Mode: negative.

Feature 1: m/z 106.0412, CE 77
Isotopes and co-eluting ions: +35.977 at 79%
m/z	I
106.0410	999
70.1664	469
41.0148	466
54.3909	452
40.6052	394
The ion is C5H4N3-. This scan alone may not settle the call. Retention time: 5.1 min.

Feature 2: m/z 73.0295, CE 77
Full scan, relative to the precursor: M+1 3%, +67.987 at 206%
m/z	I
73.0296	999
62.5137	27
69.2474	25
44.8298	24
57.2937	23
The ion is C3H5O2-. This scan alone may not settle the call. Retention time: 5.1 min.

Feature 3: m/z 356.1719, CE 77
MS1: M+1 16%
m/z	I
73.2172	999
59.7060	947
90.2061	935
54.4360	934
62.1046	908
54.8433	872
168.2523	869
Best ion formula, uncertain: C17H26NO7-. This scan alone may not settle the call. Much of the strong signal is not assigned to this ion. Retention time: 5.1 min.

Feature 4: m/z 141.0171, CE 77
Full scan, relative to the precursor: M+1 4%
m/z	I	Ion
59.0139	999	C2H3O2-
Best ion formula, uncertain: C4H6NaO4-. Another ion of the same compound would help confirm this. Confidence 0.82. Retention time: 5.1 min.

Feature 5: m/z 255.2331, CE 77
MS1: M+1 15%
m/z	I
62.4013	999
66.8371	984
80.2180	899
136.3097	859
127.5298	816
The ion is C16H31O2-. This scan alone may not settle the call. Much of the strong signal is not assigned to this ion. Retention time: 5.1 min.

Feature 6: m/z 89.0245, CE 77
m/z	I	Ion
89.0246	999	C3H5O3- (precursor)
43.0192	436	C2H3O-
61.7990	137
44.7361	117
The ion is C3H5O3-. This scan alone may not settle the call. Confidence 0.98. Retention time: 5.1 min.

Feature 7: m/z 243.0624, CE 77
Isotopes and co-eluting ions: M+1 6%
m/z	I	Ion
153.0311	999	C6H5N2O3-
59.0140	372	C2H3O2-
141.8133	125
87.0171	114
239.9600	114
[M-H]- of C9H12N2O6; probably Pseudouridine, O=c1[nH]cc(C2OC(CO)C(O)C2O)c(=O)[nH]1 or a near isomer. Confidence 0.90. Retention time: 5.2 min.
Structure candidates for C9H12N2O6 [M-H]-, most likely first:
  Pseudouridine, O=c1[nH]cc(C2OC(CO)C(O)C2O)c(=O)[nH]1: 48%
  5-(3,4,5-trihydroxyoxan-2-yl)-1H-pyrimidine-2,4-dione, O=c1[nH]cc(C2OCC(O)C(O)C2O)c(=O)[nH]1: 19%
  other: 33%

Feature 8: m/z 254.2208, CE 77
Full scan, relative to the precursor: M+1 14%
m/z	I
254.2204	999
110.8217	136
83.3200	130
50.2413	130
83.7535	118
The ion is C16H29O2-. The selected precursor is its M+1 isotope peak. Retention time: 5.2 min.

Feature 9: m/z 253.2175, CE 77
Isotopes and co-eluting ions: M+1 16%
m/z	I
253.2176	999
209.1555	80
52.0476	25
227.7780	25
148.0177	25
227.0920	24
Likely formula C16H30O2 ([M-H]-, ion C16H29O2-). Retention time: 5.2 min.

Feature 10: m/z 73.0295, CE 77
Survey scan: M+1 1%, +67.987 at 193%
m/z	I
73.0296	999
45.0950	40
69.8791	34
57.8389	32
The ion is C3H5O2-. This scan alone may not settle the call. Retention time: 5.2 min.

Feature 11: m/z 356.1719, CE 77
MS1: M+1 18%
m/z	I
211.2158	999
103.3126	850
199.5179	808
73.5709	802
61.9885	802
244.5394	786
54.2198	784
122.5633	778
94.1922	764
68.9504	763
Best ion formula, uncertain: C17H26NO7-. This scan alone may not settle the call. Much of the strong signal is not assigned to this ion. Retention time: 5.2 min.

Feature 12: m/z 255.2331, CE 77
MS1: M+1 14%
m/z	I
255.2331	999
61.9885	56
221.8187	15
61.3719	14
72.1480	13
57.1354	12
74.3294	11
The ion is C16H31O2-. This scan alone may not settle the call. Retention time: 5.2 min.

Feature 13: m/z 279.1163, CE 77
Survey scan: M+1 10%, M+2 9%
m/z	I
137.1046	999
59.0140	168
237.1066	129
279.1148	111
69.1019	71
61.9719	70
Precursor loses C2H2O to 237.1066. Retention time: 5.2 min.

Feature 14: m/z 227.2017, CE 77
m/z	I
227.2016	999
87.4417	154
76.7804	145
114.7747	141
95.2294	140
Best ion formula, uncertain: C14H27O2-. This scan alone may not settle the call. The spectrum may be mixed. Retention time: 5.2 min.

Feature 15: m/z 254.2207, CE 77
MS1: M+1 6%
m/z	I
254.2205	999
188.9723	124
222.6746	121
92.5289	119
Best ion formula, uncertain: C16H29O2-. The selected precursor is its M+1 isotope peak. Retention time: 5.2 min.

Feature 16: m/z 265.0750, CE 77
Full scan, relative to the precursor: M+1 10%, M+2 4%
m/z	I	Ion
59.0140	999	C2H3O2-
96.9602	238	HO4S-
131.0050	111
253.0993	96
84.0265	94
Best ion formula, uncertain: C10H17O6S-. Confidence 0.62. Retention time: 5.2 min.

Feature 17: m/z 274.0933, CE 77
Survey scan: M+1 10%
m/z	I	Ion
89.0247	999	C3H5O3-
274.0931	512	C11H16NO7- (precursor)
85.8227	223
158.3997	205
271.4386	194
143.1200	189
117.2062	175
Likely formula C11H17NO7 ([M-H]-, ion C11H16NO7-). This scan alone may not settle the call. Confidence 0.92. Retention time: 5.2 min.
Structure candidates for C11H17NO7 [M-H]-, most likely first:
  CC(O)=NC1C2OCC(O2)C(O)C1OC(C)C(=O)O: 39%
  CC(=O)NC1C2COC(O2)C(O)C1OC(C)C(=O)O: 6%
  other: 55%

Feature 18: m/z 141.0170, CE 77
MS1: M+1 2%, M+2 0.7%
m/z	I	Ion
59.0139	999	C2H3O2-
Best ion formula, uncertain: C4H6NaO4-. Another ion of the same compound would help confirm this. Confidence 0.86. Retention time: 5.2 min.

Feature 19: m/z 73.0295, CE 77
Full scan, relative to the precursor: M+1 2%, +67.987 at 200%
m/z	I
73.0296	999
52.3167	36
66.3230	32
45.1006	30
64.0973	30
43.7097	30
Best ion formula, uncertain: C3H5O2-. This scan alone may not settle the call. Retention time: 5.2 min.

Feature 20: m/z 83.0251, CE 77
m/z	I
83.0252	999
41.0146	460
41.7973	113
The ion is C3H3N2O-. This scan alone may not settle the call. Confidence 0.98. Retention time: 5.2 min.
Structure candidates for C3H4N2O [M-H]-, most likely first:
  1,3-Dihydroimidazol-2-one, O=c1[nH]cc[nH]1: 26%
  4H-1,3-oxazol-5-imine, N=C1CN=CO1: 5%
  Cyanoacetamide, N#CCC(N)=O: 4%
  other: 65%

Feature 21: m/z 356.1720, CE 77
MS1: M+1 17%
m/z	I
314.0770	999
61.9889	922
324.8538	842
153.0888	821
Best ion formula, uncertain: C17H26NO7-. This scan alone may not settle the call. Much of the strong signal is not assigned to this ion. Retention time: 5.2 min.

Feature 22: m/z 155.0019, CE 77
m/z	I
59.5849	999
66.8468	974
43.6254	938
Best ion formula, uncertain: C3H7O5S-. Another ion of the same compound would help confirm this. Much of the strong signal is not assigned to this ion. Retention time: 5.2 min.

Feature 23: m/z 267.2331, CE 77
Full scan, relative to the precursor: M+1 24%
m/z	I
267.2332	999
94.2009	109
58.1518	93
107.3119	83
Best ion formula, uncertain: C17H31O2-. This scan alone may not settle the call. Retention time: 5.3 min.

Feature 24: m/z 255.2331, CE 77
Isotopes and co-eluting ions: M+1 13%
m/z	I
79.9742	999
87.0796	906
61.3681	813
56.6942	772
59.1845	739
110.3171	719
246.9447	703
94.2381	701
The ion is C16H31O2-. Much of the strong signal is not assigned to this ion. Retention time: 5.3 min.

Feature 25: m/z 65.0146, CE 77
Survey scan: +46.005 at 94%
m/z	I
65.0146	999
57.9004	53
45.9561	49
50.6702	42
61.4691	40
Best ion formula, uncertain: C3HN2-. This scan alone may not settle the call. Retention time: 5.3 min.

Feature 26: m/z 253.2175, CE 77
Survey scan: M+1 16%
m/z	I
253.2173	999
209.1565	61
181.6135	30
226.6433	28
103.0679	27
The ion is C16H29O2-. This scan alone may not settle the call. Retention time: 5.3 min.

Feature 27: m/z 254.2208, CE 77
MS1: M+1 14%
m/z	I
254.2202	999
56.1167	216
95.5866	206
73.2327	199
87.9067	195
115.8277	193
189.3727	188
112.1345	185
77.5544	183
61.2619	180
The ion is C16H29O2-. The selected precursor is its M+1 isotope peak. Retention time: 5.3 min.

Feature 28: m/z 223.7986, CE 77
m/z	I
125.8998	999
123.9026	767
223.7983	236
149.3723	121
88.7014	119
Reads as inorganic or metal-containing ion. This scan alone may not settle the call. Confidence 0.78. Retention time: 5.3 min.

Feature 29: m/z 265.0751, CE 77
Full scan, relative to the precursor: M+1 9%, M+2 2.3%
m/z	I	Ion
59.0139	999	C2H3O2-
79.9575	121
54.7511	113
80.1786	104
122.6462	96
157.8742	94
162.6019	90
Best ion formula, uncertain: C10H17O6S-. Confidence 0.74. Retention time: 5.3 min.

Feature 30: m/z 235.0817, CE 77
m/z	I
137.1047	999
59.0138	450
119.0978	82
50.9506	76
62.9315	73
Precursor loses H3PO4 to 137.1047. Retention time: 5.3 min.

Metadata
MS platform: Thermo Orbitrap Exploris 240
This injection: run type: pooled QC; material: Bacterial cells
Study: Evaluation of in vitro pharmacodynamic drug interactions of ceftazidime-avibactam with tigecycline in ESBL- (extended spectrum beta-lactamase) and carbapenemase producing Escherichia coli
